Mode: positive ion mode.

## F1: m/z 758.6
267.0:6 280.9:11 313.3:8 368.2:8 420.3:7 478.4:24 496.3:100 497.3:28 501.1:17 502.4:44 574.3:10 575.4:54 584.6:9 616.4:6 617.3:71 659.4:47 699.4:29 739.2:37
Ion formula probably C42H81NO8P+. The call may need more than this one scan. Retention time: 42.0 min. Collision energy 35.

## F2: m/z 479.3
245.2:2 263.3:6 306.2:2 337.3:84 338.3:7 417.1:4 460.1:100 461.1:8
Ion formula probably C23H45NO7P+. The selected precursor is its M+1 isotope peak. Retention time: 40.5 min. Collision energy 35.

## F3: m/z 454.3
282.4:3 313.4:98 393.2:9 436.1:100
Ion formula probably C21H45NO7P+. A better scan would help confirm this. Retention time: 42.8 min. Collision energy 35.

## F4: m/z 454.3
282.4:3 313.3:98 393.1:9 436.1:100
Ion formula probably C21H45NO7P+. A better scan would help confirm this. Retention time: 42.7 min. Collision energy 35.

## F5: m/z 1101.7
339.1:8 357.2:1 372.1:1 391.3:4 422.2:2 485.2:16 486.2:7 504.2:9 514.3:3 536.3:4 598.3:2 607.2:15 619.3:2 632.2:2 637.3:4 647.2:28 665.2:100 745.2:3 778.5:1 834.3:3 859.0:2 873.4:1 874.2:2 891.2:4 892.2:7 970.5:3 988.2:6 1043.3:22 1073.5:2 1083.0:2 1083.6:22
[M+H]+ of C60H92N8O11; a weak lead is Aureobasidin A, CCC(C)C1NC(=O)C2CCCN2C(=O)C(Cc2ccccc2)N(C)C(=O)C(Cc2ccccc2)NC(=O)C(C(C)C)N(C)C(=O)C(C(C)CC)OC(=O)C(C(C)(C)O)N(C)C(=O)C(CC(C)C)NC(=O)C(C(C)C)N(C)C1=O or something close to it. A better scan would help confirm this. Confidence 0.52. Retention time: 42.0 min. Collision energy 35.
Ranked candidates for C60H92N8O11 [M+H]+: Aureobasidin A, CCC(C)C1NC(=O)C2CCCN2C(=O)C(Cc2ccccc2)N(C)C(=O)C(Cc2ccccc2)NC(=O)C(C(C)C)N(C)C(=O)C(C(C)CC)OC(=O)C(C(C)(C)O)N(C)C(=O)C(CC(C)C)NC(=O)C(C(C)C)N(C)C1=O, p=0.52 | CCC(C)C1OC(=O)C(C(C)(C)O)N(C)C(=O)C(CC(C)C)NC(=O)C(C(C)C)N(C)C(=O)C(CC(C)C)NC(=O)C2CCCN2C(=O)C(Cc2ccccc2)N(C)C(=O)C(Cc2ccccc2)NC(=O)C(C(C)C)N(C)C1=O, p=0.09 | CCC(C)C1NC(=O)C2CCCN2C(=O)C(Cc2ccccc2)N(C)C(=O)C(Cc2ccccc2)NC(=O)C(C(C)C)N(C)C(=O)C(C(C)CC)OC(=O)C(C(O)CC)N(C)C(=O)C(CC(C)C)NC(=O)C(C(C)C)N(C)C1=O, p=0.04 | CCC(C)C1N=C(O)C2CCCN2C(=O)C(C(O)c2ccccc2)N(C)C(=O)C(Cc2ccccc2)N=C(O)C(C(C)C)N(C)C(=O)C(C(C)CC)OC(=O)C(C(C)C)N(C)C(=O)C(CC(C)C)N=C(O)C(C(C)C)N(C)C1=O, p=0.03 | CCC(C)C1NC(=O)C2CCCN2C(=O)C(Cc2ccccc2)N(C)C(=O)C(Cc2ccccc2)NC(=O)C(C(C)C)N(C)C(=O)C(C(C)CC)OC(=O)C(C(C)CO)N(C)C(=O)C(CC(C)C)NC(=O)C(C(C)C)N(C)C1=O, p=0.03 | something else, p=0.29

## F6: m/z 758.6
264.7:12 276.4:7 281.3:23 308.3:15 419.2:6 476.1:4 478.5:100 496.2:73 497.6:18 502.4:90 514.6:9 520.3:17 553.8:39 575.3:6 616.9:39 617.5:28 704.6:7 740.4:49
Ion formula probably C42H81NO8P+. The call may need more than this one scan. Retention time: 41.6 min. Collision energy 35.

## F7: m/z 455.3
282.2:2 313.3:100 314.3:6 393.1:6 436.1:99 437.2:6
Ion formula probably C21H45NO7P+. The selected precursor is its M+1 isotope peak. Retention time: 42.8 min. Collision energy 35.

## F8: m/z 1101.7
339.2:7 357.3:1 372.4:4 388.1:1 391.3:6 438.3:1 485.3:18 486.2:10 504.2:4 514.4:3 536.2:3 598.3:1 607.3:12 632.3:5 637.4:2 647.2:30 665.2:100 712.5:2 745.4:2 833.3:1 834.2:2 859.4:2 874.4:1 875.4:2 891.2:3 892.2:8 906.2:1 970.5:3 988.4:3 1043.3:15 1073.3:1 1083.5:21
Ion formula probably C60H93N8O11+. A better scan would help confirm this. Retention time: 40.1 min. Collision energy 35.

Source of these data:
Source given for the study: Spinacia oleracea
MS platform: LTQ-FT (Thermo Fisher Scientific)
Run details: organism: Spinacia oleracea; tissue: leaf; cultivar: Nihon; treatment: UV cut film
